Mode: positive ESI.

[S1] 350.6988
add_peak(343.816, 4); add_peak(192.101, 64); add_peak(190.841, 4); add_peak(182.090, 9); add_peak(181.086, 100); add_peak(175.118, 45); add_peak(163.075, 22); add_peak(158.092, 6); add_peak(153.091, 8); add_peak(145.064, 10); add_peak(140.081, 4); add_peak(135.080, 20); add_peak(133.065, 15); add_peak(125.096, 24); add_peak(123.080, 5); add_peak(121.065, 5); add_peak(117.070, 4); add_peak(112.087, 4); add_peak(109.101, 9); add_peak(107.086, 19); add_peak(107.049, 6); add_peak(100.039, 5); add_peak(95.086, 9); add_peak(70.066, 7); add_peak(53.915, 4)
By mass alone: 109.101 C8H13+, 107.086 C8H11+, 100.039 C4H6NO2+, 95.086 C7H11+, 70.066 C4H8N+. No confident formula. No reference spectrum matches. RT 11.5 min.

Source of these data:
Acquired on: Q Exactive
Preparation in this study: Purified compounds analysed on a Q Exactive mass spectrometer.
Method: Q Exactive
Run type: standard
Study: Theonella swinhoei standards
Repository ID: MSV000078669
